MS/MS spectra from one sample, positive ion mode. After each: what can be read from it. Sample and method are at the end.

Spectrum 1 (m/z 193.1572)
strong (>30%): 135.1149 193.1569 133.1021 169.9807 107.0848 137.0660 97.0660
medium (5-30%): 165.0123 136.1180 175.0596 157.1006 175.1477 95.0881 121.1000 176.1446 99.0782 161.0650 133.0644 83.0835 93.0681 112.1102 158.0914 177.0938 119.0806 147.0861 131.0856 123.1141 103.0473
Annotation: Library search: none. Formula: undetermined. Small ions: 133.1021 C10H13+, 107.0848 C8H11+. RT = 249 s

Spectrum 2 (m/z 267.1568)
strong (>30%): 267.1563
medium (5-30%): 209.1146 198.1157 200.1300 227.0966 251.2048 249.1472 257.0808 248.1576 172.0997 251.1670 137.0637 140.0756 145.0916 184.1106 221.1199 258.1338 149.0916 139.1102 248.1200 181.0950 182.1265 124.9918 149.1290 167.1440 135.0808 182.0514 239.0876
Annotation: Ion formula probably C13H24NaO4+. This scan alone may not settle the call. RT = 249 s

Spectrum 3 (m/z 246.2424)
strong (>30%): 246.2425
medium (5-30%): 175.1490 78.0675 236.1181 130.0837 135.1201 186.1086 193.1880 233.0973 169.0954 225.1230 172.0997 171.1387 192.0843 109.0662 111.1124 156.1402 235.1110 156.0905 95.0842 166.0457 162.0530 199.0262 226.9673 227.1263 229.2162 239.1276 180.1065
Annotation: Ion formula probably C14H32NO2+. Some main peaks are unassigned, so the spectrum may be mixed. RT = 250 s

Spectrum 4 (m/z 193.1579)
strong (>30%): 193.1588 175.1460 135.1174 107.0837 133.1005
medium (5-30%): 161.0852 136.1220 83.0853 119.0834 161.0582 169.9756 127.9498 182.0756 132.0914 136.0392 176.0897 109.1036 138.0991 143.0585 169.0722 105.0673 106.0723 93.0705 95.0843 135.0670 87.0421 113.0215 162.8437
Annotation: Composition C13H21O+; not identified further. This scan alone may not settle the call. RT = 251 s

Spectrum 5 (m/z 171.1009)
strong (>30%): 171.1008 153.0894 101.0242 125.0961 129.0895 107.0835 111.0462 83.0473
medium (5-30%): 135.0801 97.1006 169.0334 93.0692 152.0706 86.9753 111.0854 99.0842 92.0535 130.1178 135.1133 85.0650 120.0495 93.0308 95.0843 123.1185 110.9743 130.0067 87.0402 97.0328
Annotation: Ion formula probably C9H15O3+. RT = 251 s

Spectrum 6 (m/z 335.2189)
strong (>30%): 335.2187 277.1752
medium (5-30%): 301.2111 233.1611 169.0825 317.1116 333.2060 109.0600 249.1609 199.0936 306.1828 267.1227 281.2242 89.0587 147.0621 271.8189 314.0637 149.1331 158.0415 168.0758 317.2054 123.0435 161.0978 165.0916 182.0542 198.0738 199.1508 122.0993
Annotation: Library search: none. Tentative formulas, best first: C15H31N2O6+ (score 0.27, explains 53%). Small ions: 149.1331 C11H17+, 89.0587 C4H9O2+. Commonly read as 89.0587 (polyethylene glycol unit), though other structures fit. RT = 251 s

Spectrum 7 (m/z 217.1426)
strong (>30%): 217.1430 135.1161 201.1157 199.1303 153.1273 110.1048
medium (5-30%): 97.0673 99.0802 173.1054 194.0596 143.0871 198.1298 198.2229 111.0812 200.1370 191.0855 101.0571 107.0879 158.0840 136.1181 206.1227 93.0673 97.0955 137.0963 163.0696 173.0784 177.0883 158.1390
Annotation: Composition C11H21O4+; not identified further. This scan alone may not settle the call. Some main peaks are unassigned, so the spectrum may be mixed. RT = 251 s

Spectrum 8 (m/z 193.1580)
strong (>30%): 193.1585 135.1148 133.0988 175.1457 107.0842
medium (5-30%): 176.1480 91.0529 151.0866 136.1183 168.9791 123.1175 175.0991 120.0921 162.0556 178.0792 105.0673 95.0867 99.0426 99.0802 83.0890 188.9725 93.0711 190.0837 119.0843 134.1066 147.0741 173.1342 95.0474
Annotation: Ion formula probably C13H21O+. RT = 252 s

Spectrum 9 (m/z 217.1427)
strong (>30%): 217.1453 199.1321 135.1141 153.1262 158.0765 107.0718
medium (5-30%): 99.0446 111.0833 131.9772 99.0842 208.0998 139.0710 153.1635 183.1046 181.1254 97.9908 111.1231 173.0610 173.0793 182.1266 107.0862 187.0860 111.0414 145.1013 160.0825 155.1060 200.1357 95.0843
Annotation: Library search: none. Formula: undetermined. Neutral losses: H2O to 199.1321, CH2O2 + H2O to 153.1262. Small ions: 99.0446 C5H7O2+. RT = 252 s

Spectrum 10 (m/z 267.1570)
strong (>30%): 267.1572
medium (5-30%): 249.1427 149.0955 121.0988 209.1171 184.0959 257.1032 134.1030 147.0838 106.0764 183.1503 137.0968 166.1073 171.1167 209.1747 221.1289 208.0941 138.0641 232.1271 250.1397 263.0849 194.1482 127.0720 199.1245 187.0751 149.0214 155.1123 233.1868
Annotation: Ion formula probably C13H24NaO4+. This scan alone may not settle the call. RT = 252 s

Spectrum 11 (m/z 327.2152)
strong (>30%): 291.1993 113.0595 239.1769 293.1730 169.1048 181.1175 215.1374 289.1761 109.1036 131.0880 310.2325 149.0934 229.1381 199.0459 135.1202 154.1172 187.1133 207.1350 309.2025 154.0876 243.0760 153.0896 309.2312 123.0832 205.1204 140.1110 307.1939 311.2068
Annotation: Ion formula probably C18H31O5+. This scan alone may not settle the call. Some main peaks are unassigned, so the spectrum may be mixed. RT = 253 s

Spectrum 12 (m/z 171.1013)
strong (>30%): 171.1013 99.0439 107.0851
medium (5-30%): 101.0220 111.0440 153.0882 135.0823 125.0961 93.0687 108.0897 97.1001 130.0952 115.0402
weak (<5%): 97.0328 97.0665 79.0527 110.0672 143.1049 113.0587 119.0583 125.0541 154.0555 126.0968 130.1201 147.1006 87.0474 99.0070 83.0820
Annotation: Composition C9H15O3+; not identified further. This scan alone may not settle the call. RT = 253 s

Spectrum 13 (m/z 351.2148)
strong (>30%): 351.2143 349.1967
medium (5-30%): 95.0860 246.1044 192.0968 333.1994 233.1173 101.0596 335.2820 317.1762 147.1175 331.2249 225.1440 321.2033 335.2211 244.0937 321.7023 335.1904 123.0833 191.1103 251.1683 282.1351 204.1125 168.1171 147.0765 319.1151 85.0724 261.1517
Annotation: Ion formula probably C20H31O5+. This scan alone may not settle the call. RT = 253 s

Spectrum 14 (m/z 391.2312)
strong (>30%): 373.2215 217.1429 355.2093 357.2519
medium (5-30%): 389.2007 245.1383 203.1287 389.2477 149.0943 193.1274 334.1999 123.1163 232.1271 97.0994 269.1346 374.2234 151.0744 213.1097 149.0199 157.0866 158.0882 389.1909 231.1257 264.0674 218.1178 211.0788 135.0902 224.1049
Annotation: Ion formula probably C20H33F2O5+. This scan alone may not settle the call. RT = 254 s

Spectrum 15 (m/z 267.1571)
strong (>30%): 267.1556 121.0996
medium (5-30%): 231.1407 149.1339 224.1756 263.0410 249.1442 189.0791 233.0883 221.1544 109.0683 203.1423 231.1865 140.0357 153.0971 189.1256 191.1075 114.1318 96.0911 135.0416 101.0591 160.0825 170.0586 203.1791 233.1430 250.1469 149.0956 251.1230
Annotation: Ion formula probably C13H24NaO4+. This scan alone may not settle the call. RT = 254 s

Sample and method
Listed for the study as a whole: Homo sapiens, environmental samples
Instrument: maXis
Preparation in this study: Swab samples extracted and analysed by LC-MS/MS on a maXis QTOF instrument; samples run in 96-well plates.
Sample metadata: material: house wall surface
Dataset: Amazon skin and environmental samples
Repository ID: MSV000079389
